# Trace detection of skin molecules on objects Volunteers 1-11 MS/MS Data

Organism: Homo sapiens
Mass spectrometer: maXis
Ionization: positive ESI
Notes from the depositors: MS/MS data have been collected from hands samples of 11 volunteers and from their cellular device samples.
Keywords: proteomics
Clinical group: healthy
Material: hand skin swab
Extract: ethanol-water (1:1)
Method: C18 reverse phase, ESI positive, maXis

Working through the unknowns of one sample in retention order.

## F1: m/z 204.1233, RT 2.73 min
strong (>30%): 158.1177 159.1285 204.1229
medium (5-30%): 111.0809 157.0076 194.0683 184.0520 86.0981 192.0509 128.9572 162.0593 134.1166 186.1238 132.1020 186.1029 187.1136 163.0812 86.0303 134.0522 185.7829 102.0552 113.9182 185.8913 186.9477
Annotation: Tentative composition C9H18NO4+. A better scan would help confirm this. Some main peaks are unassigned, so the spectrum may be mixed.

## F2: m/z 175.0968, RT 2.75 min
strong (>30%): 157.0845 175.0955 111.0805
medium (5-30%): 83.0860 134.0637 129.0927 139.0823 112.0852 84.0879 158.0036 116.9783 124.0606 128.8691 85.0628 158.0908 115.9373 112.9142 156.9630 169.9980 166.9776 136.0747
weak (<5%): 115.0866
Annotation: Composition C8H15O4+; not identified further. A better scan would help confirm this.

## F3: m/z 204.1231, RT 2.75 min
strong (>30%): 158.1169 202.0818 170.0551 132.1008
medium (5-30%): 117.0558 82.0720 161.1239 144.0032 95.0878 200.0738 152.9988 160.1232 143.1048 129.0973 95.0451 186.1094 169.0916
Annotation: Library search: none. No formula scored well. Mass differences fit CH2O2 to 158.1169.

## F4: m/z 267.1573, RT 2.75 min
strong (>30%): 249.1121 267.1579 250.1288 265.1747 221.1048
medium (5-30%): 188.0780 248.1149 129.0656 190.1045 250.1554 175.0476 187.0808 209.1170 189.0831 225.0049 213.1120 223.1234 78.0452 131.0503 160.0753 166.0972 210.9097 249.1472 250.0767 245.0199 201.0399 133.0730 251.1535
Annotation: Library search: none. No formula scored well. Mass differences fit NH3 to 250.1288.

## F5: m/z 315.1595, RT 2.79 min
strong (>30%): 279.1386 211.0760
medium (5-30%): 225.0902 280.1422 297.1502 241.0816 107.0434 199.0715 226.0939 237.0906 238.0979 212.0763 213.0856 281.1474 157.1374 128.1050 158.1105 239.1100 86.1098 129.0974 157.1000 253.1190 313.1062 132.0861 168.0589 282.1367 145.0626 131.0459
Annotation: Tentative composition C19H23O4+. A better scan would help confirm this.
Chance of each structure for C19H22O4 [M+H]+: Oc1ccc2cc1-c1cc(ccc1O)CCC(O)CC(O)CC2 (0.11); other (0.89)

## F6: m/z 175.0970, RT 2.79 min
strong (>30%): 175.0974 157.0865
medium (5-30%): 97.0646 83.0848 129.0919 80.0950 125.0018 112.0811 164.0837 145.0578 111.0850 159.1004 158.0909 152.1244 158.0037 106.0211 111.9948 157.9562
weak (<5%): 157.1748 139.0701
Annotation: Likely formula C8H14O4 ([M+H]+, ion C8H15O4+).

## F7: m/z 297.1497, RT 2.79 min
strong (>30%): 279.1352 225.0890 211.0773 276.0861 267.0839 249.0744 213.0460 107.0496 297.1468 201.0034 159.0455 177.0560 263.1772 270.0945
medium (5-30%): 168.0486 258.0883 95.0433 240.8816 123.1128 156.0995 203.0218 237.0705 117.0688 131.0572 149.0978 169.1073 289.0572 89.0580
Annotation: Tentative composition C19H21O3+. This ion alone may not settle the call. Some main peaks are unassigned, so the spectrum may be mixed.

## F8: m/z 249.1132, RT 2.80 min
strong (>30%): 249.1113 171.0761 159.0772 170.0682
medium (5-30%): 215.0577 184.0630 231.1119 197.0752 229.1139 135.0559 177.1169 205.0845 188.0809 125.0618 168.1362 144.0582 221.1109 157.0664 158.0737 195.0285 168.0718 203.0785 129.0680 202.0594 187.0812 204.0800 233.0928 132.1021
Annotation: Tentative composition C14H17O4+. A better scan would help confirm this. Some main peaks are unassigned, so the spectrum may be mixed.

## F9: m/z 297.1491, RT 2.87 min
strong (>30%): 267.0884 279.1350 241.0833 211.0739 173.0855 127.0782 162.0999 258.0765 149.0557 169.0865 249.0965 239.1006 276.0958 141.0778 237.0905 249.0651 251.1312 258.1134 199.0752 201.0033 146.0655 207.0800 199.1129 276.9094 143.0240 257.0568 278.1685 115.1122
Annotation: Tentative composition C19H21O3+. This ion alone may not settle the call. Some main peaks are unassigned, so the spectrum may be mixed.

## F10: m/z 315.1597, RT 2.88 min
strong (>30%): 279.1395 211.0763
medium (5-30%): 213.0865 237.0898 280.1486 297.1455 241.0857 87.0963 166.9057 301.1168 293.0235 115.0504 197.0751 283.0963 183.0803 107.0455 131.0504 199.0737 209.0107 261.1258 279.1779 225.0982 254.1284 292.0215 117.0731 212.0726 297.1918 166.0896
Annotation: Tentative composition C19H23O4+. A better scan would help confirm this.

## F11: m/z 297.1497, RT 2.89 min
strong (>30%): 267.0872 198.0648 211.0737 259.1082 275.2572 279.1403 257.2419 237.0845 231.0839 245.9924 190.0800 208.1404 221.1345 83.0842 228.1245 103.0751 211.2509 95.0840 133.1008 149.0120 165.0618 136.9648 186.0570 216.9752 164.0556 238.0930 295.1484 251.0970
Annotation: Tentative composition C19H21O3+. This ion alone may not settle the call. Some main peaks are unassigned, so the spectrum may be mixed.

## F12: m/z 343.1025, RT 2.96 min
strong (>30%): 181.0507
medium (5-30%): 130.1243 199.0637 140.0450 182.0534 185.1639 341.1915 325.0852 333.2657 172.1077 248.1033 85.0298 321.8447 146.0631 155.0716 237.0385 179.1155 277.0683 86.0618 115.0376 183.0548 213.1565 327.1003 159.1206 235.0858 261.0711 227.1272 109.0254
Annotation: Tentative composition C15H19O9+. A better scan would help confirm this.

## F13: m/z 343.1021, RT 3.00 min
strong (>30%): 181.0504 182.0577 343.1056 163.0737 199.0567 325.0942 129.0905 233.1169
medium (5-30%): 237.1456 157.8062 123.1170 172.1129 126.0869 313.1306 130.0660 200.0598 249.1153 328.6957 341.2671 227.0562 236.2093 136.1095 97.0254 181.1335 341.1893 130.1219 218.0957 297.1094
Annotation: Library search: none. No formula scored well. Fragments with one fitting formula: 130.0660 C9H8N+, 123.1170 C9H15+. Commonly read as 130.0660 (indole methylene), though other structures fit.

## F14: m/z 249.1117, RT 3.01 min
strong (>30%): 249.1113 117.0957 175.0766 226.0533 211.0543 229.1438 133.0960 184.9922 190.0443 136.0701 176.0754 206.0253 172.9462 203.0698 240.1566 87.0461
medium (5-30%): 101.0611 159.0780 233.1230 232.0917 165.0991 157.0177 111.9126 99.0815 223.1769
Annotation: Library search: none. No formula scored well. Fragments with one fitting formula: 133.0960 C5H13N2O2+, 99.0815 C6H11O+.

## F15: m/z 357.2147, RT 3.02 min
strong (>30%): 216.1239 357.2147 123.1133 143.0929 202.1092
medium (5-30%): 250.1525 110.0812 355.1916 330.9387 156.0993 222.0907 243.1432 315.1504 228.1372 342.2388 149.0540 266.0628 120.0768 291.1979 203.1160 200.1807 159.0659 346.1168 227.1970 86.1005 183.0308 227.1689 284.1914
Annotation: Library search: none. No formula scored well.

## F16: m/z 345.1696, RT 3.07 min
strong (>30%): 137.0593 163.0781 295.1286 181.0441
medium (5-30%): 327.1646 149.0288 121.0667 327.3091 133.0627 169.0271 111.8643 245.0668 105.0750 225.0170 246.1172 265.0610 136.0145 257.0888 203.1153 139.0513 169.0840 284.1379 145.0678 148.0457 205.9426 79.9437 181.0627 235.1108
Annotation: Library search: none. No formula scored well.

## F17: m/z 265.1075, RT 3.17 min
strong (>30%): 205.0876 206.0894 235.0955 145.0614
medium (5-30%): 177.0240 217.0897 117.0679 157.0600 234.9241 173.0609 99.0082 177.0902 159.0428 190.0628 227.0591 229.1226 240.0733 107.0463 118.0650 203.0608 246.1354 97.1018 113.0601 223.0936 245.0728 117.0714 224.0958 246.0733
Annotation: Tentative composition C14H17O5+. A better scan would help confirm this. Some main peaks are unassigned, so the spectrum may be mixed.

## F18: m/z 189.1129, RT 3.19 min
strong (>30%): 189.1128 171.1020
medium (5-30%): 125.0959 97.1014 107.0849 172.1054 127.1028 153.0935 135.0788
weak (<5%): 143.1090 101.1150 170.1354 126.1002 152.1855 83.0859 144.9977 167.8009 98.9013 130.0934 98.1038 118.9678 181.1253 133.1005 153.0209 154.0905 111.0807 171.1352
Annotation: [M+H]+ of C9H16O4; best candidate, uncertain: Azelaic acid, O=C(O)CCCCCCCC(=O)O.
Chance of each structure for C9H16O4 [M+H]+: Azelaic acid, O=C(O)CCCCCCCC(=O)O (0.67); other (0.33)

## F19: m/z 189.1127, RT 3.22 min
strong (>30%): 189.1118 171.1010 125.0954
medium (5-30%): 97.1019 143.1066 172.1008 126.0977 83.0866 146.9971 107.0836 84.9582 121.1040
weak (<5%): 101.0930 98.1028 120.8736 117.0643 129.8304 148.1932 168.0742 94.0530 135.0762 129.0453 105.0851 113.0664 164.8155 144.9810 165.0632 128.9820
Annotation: [M+H]+ of C9H16O4; best candidate, uncertain: Azelaic acid, O=C(O)CCCCCCCC(=O)O. A better scan would help confirm this.
Chance of each structure for C9H16O4 [M+H]+: Azelaic acid, O=C(O)CCCCCCCC(=O)O (0.64); other (0.36)
